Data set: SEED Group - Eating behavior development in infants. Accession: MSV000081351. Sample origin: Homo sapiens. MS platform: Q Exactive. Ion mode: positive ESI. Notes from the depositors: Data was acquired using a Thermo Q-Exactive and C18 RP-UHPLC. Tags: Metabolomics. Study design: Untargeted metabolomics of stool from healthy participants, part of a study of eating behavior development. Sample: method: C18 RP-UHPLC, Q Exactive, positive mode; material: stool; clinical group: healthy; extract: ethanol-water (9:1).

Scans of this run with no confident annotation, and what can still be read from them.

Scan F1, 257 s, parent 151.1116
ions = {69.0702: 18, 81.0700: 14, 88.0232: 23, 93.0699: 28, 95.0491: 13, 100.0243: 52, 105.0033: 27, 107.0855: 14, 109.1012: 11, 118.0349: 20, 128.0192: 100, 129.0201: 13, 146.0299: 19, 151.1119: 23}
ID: Precursor loses C2H2O to 109.1012, C4H8 to 95.0491. Ion formula C10H15O+; adduct and structure open. Much of the strong signal is not assigned to this ion.

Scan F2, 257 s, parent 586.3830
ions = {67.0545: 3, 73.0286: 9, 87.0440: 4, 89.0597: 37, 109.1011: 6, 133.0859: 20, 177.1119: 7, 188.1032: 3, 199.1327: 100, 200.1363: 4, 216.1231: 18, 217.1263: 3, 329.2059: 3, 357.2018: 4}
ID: Small ions: 109.1011 C8H13+, 89.0597 C4H9O2+, 73.0286 C3H5O2+. Commonly read as 89.0597 (polyethylene glycol unit), though other structures fit.

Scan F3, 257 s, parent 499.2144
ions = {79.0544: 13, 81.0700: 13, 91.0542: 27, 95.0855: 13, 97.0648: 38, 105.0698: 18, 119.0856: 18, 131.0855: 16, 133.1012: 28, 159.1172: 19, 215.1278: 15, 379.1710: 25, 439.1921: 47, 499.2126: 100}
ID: Small ions: 159.1172 C12H15+, 119.0856 C9H11+, 105.0698 C8H9+, 97.0648 C6H9O+, 91.0542 C7H7+. Commonly read as 91.0542 (benzyl or tropylium), though other structures fit. Candidate ion formulas, none certain: C28H35O6S+ 0.22; C22H36NaO11+ 0.18.

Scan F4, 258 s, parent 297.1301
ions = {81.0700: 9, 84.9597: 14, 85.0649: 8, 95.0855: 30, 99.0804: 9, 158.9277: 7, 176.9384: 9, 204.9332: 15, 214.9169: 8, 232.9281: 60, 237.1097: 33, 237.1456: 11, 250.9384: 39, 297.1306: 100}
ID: Precursor loses C2H4O2 to 237.1097. Main product ions: 237.1097 C11H18NaO4+, 99.0804 C6H11O+, 95.0855 C7H11+. Ion C13H22NaO6+, likely [M+Na]+ of C13H22O6; structure open.

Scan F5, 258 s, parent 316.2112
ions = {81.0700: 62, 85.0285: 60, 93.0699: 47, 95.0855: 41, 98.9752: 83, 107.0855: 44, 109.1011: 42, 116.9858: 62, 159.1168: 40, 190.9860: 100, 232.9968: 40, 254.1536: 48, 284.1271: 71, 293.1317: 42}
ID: Ion formula probably C16H30NO5+. This scan alone may not settle the call.

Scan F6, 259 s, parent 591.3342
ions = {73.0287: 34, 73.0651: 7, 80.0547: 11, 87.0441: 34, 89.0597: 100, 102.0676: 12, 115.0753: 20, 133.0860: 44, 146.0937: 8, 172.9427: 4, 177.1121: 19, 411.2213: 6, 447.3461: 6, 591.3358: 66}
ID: Ion formula probably C27H52NaO12+. Another ion of the same compound would help confirm this. Estimated probability 0.75.

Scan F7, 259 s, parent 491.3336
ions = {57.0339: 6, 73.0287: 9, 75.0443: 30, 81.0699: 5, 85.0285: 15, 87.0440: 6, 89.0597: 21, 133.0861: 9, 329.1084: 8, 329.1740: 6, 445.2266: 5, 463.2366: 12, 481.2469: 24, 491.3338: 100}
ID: Ion C27H48NaO6+, likely [M+Na]+ of C27H48O6; structure open. This scan alone may not settle the call. Estimated probability 0.83.

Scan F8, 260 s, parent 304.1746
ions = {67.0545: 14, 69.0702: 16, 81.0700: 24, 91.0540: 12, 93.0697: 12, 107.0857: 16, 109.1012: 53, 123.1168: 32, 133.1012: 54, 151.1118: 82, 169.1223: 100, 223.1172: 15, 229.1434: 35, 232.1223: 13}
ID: Precursor loses C2H5NO2 to 229.1434. Fragments: 229.1434 C12H21O4+, 169.1223 C10H17O2+, 151.1118 C10H15O+, 123.1168 C9H15+, 109.1012 C8H13+, 81.0700 C6H9+. Ion C14H26NO6+, likely [M+NH4]+ of C14H22O6; structure open. Estimated probability 0.89.

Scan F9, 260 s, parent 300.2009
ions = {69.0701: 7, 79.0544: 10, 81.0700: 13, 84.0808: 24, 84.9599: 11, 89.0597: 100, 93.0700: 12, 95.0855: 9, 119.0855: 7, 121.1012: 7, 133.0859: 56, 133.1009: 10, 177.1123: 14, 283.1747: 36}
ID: Precursor loses NH3 to 283.1747. Main product ions: 283.1747 C12H27O7+, 93.0700 C7H9+, 89.0597 C4H9O2+, 81.0700 C6H9+. Ion formula probably C12H30NO7+. Estimated probability 0.86.

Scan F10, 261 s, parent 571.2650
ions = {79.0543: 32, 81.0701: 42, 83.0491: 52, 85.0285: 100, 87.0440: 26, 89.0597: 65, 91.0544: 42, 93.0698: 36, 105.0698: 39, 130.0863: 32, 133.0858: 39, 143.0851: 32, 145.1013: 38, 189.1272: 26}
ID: Small ions: 91.0544 C7H7+, 89.0597 C4H9O2+, 85.0285 C4H5O2+, 83.0491 C5H7O+, 81.0701 C6H9+. Commonly read as 91.0544 (benzyl or tropylium), 89.0597 (polyethylene glycol unit), though other structures fit. Candidate ion formulas, none certain: C30H39N2O9+ 0.13.

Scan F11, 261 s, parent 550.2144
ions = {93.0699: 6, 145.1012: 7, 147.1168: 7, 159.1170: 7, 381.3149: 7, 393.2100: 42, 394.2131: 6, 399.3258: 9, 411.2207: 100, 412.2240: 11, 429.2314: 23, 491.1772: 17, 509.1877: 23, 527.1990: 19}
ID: Small ions: 159.1170 C12H15+, 147.1168 C11H15+, 145.1012 C11H13+, 93.0699 C7H9+.

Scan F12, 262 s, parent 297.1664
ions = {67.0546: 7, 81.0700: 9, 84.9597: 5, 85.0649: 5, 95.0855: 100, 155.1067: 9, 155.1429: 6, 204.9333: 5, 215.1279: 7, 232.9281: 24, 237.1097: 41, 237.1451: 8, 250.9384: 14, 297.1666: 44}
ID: Assigned ions: 237.1097 C11H18NaO4+, 155.1067 C9H15O2+, 95.0855 C7H11+. Ion C14H26NaO5+, likely [M+Na]+ of C14H26O5; structure open. Estimated probability 0.81.

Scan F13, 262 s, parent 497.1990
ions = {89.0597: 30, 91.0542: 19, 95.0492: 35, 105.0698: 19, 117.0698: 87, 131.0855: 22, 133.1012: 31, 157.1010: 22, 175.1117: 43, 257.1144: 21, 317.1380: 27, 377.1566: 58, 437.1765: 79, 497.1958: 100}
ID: Small ions: 157.1010 C12H13+, 131.0855 C10H11+, 117.0698 C9H9+, 95.0492 C6H7O+, 89.0597 C4H9O2+. Commonly read as 89.0597 (polyethylene glycol unit), though other structures fit. Candidate ion formulas, none certain: C28H33O6S+ 0.32.

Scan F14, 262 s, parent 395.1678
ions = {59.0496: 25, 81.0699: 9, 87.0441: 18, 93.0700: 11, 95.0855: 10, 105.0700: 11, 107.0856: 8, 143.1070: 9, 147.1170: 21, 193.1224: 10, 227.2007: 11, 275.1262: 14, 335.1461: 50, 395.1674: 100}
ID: Precursor loses C2H4O2 to 335.1461. Peaks explained: 335.1461 C16H24NaO6+, 275.1262 C14H20NaO4+, 147.1170 C11H15+, 105.0700 C8H9+, 87.0441 C4H7O2+, 59.0496 C3H7O+. Ion formula probably C18H28NaO8+. Estimated probability 0.59.

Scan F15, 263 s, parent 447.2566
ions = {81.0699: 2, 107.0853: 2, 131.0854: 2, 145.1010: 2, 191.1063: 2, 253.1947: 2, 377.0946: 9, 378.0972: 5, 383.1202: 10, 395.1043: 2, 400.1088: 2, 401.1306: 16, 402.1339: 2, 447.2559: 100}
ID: Ion formula probably C20H40NaO9+. Another ion of the same compound would help confirm this.

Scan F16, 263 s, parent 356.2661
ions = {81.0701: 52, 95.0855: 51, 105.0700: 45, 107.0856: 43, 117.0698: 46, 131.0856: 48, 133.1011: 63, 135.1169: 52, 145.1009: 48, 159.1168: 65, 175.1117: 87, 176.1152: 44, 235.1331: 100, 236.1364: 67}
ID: Small ions: 159.1168 C12H15+, 135.1169 C10H15+, 131.0856 C10H11+, 95.0855 C7H11+, 81.0701 C6H9+.

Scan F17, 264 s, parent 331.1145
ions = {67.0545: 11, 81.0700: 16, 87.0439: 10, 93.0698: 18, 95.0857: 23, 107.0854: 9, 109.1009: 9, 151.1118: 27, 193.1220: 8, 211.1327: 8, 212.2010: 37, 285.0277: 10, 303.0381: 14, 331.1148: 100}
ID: Ion formula probably C16H20NaO6+. This scan alone may not settle the call. Estimated probability 0.84.

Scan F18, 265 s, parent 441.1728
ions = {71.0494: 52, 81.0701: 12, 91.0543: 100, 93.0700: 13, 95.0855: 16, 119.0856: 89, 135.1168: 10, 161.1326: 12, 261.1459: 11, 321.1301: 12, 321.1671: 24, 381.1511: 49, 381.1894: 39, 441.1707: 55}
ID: Precursor loses C2H4O2 to 381.1511. Ion formula probably C19H30NaO10+. The call may need more than this one scan. Estimated probability 0.51.

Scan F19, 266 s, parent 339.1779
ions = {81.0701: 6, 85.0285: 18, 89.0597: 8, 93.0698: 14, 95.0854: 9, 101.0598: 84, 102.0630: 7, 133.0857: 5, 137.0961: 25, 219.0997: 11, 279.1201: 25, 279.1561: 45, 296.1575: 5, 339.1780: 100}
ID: Precursor loses C2H4O2 to 279.1561. Ion formula probably C16H28NaO6+. Estimated probability 0.61.

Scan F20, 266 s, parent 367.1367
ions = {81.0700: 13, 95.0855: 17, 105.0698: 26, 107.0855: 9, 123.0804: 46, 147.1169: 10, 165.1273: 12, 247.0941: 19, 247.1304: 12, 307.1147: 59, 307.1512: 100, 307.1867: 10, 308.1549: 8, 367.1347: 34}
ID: Precursor loses C2H4O2 to 307.1147. Fragments: 307.1147 C14H20NaO6+, 123.0804 C8H11O+. Ion C16H24NaO8+, likely [M+Na]+ of C16H24O8; structure open. Estimated probability 0.87.
Possible structures for C16H24O8 [M+Na]+ (probability): 20% CC(=O)OC1C(C)C(C)C(OC(C)=O)C(OC(C)=O)C1OC(C)=O | 5% [(2R,3S)-2,3,5-triacetyloxyoct-7-enyl] acetate, C=CCC(CC(OC(C)=O)C(COC(C)=O)OC(C)=O)OC(C)=O | 3% (2,3,4-triacetyloxy-5-methylcyclohexyl)methyl acetate, CC(=O)OCC1CC(C)C(OC(C)=O)C(OC(C)=O)C1OC(C)=O | 72% other

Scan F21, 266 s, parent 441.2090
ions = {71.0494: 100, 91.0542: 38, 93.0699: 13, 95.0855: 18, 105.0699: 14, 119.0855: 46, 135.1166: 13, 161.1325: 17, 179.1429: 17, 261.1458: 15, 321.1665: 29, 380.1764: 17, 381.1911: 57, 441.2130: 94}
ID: Precursor loses C6H12O6 to 261.1458. Small ions: 161.1325 C12H17+, 119.0855 C9H11+, 95.0855 C7H11+, 91.0542 C7H7+, 71.0494 C4H7O+. Commonly read as 91.0542 (benzyl or tropylium), though other structures fit. Candidate ion formulas, none certain: C20H34NaO9+ 0.35.

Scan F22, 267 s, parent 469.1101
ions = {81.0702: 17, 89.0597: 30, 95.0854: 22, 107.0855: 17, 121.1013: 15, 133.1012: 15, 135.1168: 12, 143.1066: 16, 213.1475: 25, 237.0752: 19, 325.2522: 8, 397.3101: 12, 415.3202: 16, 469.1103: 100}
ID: Small ions: 143.1066 C8H15O2+, 107.0855 C8H11+, 95.0854 C7H11+, 89.0597 C4H9O2+, 81.0702 C6H9+. Commonly read as 89.0597 (polyethylene glycol unit), though other structures fit.

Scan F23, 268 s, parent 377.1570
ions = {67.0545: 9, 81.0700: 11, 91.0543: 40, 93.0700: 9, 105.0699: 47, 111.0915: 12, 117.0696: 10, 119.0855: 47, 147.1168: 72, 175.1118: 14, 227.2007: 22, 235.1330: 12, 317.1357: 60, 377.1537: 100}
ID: Precursor loses C2H4O2 to 317.1357. Small ions: 147.1168 C11H15+, 119.0855 C9H11+, 111.0915 C6H11N2+, 105.0699 C8H9+, 91.0543 C7H7+. Commonly read as 91.0543 (benzyl or tropylium), though other structures fit. Candidate ion formulas, none certain: C18H26NaO7+ 0.20. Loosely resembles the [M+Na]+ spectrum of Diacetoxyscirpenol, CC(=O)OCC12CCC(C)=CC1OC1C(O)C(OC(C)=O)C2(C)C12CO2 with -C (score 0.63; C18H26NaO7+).

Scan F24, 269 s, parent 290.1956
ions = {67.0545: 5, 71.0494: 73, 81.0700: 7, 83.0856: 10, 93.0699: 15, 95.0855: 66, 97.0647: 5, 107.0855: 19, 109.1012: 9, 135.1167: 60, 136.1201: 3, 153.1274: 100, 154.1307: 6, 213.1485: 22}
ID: Peaks explained: 153.1274 C10H17O+, 71.0494 C4H7O+. Ion C14H28NO5+, likely [M+NH4]+ of C14H24O5; structure open. Estimated probability 0.83.

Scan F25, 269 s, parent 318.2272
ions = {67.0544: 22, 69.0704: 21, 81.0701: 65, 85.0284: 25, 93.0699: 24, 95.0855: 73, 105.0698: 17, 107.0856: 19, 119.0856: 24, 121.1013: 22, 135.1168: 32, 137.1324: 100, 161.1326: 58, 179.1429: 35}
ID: Ion C16H32NO5+, likely [M+NH4]+ of C16H28O5; structure open. This scan alone may not settle the call. Estimated probability 0.91.

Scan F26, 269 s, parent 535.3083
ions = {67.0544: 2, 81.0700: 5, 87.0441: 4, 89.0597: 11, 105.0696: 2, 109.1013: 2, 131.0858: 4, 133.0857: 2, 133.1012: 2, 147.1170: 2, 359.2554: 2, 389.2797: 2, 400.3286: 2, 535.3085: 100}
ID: Tentatively CCCCCC(=O)OCCOCCOCCOCCOCCOCCOCCOCCOCCO (C24H48O11, [M+Na]+). Another ion of the same compound would help confirm this. Estimated probability 0.50.

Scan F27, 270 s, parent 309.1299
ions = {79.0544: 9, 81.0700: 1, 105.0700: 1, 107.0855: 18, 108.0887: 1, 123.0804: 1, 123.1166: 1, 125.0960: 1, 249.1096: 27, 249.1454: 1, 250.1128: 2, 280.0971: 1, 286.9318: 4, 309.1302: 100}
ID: Precursor loses C2H4O2 to 249.1096. Fragment formulas: 249.1096 C12H18NaO4+, 107.0855 C8H11+, 81.0700 C6H9+, 79.0544 C6H7+. Ion formula probably C14H22NaO6+. Estimated probability 0.56.

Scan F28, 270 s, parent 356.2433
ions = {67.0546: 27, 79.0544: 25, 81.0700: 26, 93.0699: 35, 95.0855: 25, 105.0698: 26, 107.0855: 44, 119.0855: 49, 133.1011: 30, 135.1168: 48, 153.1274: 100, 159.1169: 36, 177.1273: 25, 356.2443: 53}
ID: A weak lead: CAR 12:2;O, C19H33NO5, [M+H]+. This scan alone may not settle the call. Estimated probability 0.51.

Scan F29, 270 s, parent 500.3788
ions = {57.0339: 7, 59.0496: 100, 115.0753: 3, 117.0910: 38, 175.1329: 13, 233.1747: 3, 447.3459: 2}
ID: Fragment formulas: 175.1329 C9H19O3+, 117.0910 C6H13O2+, 59.0496 C3H7O+. Likely PPG (8), CC(O)COC(C)COC(C)COC(C)COC(C)COC(C)COC(C)COC(C)CO (C24H50O9, [M+NH4]+). Class: Organooxygen compounds. Estimated probability 0.72.
Possible structures for C24H50O9 [M+NH4]+ (probability): 72% PPG (8), CC(O)COC(C)COC(C)COC(C)COC(C)COC(C)COC(C)COC(C)CO | 6% CC(O)COC(C)COC(C)COC(C)COCC(C)OCC(C)OCC(C)OCC(C)O | 22% other
